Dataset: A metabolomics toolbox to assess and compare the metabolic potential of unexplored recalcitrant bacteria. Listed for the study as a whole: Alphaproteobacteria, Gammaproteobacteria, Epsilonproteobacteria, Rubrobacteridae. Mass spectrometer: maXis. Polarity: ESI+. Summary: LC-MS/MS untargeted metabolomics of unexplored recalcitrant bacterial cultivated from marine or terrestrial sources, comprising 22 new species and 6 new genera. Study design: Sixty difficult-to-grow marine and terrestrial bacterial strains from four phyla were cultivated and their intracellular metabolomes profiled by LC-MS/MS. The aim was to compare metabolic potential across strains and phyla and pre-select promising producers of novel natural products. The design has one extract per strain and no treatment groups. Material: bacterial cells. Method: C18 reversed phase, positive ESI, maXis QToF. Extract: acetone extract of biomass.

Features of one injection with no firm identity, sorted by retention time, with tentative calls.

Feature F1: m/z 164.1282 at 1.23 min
strong (>30%): 164.1284 [precursor]
medium (5-30%): 88.0756 [C4H10NO+ (loss of C3H8O2)] 102.0914 [C5H12NO+ (loss of C2H6O2)] 120.1018 [C5H14NO2+ (loss of C2H4O)]
weak (<5%): 58.0648 [C3H8N+] 85.0279 [C4H5O2+ (loss of C3H13NO)] 103.0948 118.0867 [C5H12NO2+ (loss of C2H6O)] 121.1061 162.1123
Result: [M]+ of C7H18NO3, probably tris(2-hydroxyethyl)-methylazanium, C[N+](CCO)(CCO)CCO.
Structure candidates for C7H18NO3 [M]+, most likely first: tris(2-hydroxyethyl)-methylazanium, C[N+](CCO)(CCO)CCO: 0.72; none of these: 0.28

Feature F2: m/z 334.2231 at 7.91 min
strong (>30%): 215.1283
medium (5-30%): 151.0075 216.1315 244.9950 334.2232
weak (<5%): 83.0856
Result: Formula candidates: C16H32NO6+ 0.39.

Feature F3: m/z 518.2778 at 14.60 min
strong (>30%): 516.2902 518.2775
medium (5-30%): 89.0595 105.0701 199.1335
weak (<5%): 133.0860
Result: By mass alone: 105.0701 C8H9+, 89.0595 C4H9O2+.

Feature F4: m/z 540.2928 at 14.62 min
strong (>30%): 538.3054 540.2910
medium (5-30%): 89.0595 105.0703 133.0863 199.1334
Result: By mass alone: 133.0863 C6H13O3+, 105.0703 C8H9+, 89.0595 C4H9O2+.

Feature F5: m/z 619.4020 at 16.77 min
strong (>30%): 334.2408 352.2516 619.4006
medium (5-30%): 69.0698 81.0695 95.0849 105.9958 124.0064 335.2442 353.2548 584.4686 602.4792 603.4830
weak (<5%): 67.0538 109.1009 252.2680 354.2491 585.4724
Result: By mass alone: 95.0849 C7H11+, 81.0695 C6H9+, 69.0698 C5H9+.

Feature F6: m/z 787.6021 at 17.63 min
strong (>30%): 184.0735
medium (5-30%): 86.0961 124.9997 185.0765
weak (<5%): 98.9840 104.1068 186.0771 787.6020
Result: Ion formula probably C44H85NO8P+. What was isolated is the M+1 isotope of that ion.

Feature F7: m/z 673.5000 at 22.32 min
strong (>30%): 673.5010 [precursor]
medium (5-30%): 335.2205
weak (<5%): 69.0695 [C5H9+] 81.0696 [C6H9+] 93.0698 [C7H9+] 336.2229 339.2907 [C21H39O3+] 340.2939 391.2453 601.4830
Result: Likely formula C39H70O7 ([M+Na]+, ion C39H70NaO7+).

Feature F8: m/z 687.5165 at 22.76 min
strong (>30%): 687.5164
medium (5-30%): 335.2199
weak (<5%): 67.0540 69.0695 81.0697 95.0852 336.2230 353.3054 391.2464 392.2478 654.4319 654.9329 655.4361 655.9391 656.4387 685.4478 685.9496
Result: By mass alone: 95.0852 C7H11+, 81.0697 C6H9+, 69.0695 C5H9+, 67.0540 C5H7+.

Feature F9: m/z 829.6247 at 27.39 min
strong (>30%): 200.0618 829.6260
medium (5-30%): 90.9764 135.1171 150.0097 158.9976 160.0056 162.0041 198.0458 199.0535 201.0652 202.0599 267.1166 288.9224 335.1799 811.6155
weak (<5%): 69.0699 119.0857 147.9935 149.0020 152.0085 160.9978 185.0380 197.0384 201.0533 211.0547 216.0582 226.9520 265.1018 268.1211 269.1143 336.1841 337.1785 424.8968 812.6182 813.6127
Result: By mass alone: 135.1171 C10H15+, 69.0699 C5H9+.
